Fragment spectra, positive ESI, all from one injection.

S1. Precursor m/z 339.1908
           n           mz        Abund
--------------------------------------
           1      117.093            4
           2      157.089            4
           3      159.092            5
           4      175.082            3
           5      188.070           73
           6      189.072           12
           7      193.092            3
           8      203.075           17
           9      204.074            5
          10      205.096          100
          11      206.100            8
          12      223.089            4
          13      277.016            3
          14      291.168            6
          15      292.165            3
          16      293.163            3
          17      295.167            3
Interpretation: Candidate ion formulas, none certain: C17H27N2O5+, score 0.15. Observed at 1.1 min.

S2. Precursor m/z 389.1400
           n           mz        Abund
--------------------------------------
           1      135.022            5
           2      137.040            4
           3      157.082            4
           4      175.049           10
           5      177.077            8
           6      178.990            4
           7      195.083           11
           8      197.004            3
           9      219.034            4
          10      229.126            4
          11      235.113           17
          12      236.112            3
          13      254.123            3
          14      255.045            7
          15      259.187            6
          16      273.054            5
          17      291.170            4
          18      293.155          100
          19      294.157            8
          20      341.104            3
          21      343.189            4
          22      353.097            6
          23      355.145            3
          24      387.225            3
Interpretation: No annotation. Observed at 1.1 min.

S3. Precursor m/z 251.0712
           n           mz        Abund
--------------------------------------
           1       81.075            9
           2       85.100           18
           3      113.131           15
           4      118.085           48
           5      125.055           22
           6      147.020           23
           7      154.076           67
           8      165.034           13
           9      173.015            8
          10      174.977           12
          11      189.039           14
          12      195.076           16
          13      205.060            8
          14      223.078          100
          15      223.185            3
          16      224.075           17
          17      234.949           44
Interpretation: Precursor loses CO to 223.078. By mass alone: 118.085 C5H12NO2+, 85.100 C6H13+. Observed at 1.3 min.

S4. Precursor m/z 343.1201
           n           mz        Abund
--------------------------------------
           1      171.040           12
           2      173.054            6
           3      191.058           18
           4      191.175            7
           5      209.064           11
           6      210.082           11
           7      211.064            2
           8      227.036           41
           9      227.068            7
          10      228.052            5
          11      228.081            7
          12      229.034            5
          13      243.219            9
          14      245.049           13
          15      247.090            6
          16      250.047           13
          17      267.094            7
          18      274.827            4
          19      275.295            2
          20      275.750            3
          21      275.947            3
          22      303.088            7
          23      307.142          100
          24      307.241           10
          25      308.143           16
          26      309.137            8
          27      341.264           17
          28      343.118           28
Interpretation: Precursor loses HCl to 307.142. By mass alone: 173.054 C6H9N2O4+. Observed at 1.6 min.

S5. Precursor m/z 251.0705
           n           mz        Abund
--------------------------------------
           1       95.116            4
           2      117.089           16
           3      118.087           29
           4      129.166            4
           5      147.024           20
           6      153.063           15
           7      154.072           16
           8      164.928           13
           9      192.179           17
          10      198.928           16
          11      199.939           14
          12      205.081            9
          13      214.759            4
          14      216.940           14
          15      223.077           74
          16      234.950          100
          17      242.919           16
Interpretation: Precursor loses CO to 223.077. By mass alone: 118.087 C5H12NO2+. Observed at 1.7 min.

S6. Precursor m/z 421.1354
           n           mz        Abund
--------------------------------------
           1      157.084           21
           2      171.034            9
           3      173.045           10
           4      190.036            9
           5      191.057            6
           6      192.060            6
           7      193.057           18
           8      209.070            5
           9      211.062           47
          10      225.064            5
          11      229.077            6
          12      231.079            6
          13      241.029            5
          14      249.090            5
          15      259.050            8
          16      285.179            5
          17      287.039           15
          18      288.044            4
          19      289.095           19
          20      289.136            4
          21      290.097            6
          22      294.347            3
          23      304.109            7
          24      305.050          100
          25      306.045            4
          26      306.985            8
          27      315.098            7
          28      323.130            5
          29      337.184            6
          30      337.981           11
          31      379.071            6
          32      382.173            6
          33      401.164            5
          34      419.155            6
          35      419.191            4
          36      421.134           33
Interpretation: Precursor loses C5H8O4 to 289.095. Candidate ion formulas, none certain: C18H21N4O8+, score 0.10. Observed at 2.2 min.

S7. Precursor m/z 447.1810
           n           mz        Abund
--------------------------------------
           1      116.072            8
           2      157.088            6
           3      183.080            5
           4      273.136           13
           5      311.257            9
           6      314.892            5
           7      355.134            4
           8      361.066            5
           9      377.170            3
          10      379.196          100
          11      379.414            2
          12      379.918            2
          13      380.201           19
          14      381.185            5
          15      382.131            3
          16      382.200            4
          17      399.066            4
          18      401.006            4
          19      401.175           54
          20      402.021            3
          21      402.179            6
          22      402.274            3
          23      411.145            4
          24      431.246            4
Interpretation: Precursor loses CH2O2 to 401.175. By mass alone: 116.072 C5H10NO2+. Candidate ion formulas, none certain: C27H28ClN2O2+, score 0.15. Observed at 2.3 min.

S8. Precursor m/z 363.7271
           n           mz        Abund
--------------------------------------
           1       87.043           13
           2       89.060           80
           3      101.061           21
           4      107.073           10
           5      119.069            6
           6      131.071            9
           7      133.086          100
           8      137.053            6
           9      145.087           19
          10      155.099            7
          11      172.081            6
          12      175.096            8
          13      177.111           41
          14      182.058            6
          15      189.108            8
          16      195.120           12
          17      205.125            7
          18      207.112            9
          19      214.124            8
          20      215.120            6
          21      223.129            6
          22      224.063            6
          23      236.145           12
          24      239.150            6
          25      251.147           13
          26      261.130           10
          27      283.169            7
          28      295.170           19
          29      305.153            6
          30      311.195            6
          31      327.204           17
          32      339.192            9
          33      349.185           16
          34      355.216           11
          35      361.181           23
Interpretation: By mass alone: 119.069 C5H11O3+, 89.060 C4H9O2+, 87.043 C4H7O2+. Observed at 3.0 min.

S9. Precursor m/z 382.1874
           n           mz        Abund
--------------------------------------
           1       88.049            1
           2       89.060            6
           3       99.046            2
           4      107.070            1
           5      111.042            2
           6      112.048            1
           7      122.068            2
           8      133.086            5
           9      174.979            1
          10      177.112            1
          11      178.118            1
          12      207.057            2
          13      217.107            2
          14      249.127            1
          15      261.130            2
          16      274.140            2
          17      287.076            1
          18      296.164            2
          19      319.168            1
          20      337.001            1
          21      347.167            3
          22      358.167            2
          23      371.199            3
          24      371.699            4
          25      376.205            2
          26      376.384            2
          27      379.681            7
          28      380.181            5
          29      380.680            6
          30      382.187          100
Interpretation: By mass alone: 99.046 C5H7O2+, 89.060 C4H9O2+. Observed at 3.1 min.

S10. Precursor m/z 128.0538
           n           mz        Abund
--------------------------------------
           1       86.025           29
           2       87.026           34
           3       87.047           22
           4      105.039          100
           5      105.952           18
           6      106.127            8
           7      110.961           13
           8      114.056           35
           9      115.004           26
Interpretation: Unknown. Observed at 4.1 min.

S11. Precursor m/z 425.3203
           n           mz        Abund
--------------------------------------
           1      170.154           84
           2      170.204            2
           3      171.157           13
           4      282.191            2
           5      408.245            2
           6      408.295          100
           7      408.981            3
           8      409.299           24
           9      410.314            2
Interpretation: Precursor loses NH3 to 408.295. Candidate ion formulas, none certain: C24H45N2O2S+, score 0.18. Observed at 4.1 min.

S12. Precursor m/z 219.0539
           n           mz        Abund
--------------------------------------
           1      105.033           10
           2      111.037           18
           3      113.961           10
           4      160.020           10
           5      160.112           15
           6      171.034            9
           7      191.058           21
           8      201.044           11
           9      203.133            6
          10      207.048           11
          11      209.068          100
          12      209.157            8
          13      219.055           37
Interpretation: Precursor loses H2O to 201.044, CO to 191.058. Observed at 4.1 min.

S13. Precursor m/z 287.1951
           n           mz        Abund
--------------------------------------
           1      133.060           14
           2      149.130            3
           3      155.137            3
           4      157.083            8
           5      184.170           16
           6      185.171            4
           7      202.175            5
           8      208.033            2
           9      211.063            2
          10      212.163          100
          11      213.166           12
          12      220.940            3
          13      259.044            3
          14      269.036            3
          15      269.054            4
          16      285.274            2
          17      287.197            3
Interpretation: Precursor loses C2H5NO2 to 212.163. Candidate ion formulas, none certain: C14H27N2O4+, score 0.12. Observed at 4.4 min.

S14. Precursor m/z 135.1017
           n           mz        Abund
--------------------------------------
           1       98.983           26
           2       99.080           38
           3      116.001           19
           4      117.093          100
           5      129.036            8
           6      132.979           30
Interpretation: C6H15O3+; most likely C6H14O3 as [M+H]+. No structure assigned. Observed at 4.5 min.

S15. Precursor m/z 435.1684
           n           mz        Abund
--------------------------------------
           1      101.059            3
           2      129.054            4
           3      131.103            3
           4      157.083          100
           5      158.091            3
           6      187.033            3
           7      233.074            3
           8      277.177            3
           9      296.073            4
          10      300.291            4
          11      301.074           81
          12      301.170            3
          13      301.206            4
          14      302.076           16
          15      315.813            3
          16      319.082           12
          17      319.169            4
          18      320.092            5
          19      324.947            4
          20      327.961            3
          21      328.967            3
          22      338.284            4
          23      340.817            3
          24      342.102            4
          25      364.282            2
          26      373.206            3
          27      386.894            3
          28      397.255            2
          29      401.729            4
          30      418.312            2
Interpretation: Candidate ion formulas, none certain: C23H23N4O5+, score 0.09. Observed at 4.5 min.

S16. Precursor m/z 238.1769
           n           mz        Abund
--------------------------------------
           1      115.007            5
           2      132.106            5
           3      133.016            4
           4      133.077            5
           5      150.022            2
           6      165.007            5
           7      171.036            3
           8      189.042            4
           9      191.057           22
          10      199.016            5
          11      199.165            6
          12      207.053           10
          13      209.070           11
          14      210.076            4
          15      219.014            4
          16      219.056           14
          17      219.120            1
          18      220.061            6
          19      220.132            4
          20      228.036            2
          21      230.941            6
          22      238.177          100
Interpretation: Tentative composition C12H25NNaO2+. This ion alone may not settle the call. Observed at 4.6 min.

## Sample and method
Species: Homo sapiens
Instrument: maXis
Preparation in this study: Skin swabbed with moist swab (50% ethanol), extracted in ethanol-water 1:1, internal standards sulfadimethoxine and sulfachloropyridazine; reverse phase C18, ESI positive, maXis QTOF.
Clinical group: healthy
Extract: ethanol-water 1:1
Method: C18 reverse phase, ESI positive, maXis
Material: facial skin swab
Data set: Shiseido skin samples
Accession: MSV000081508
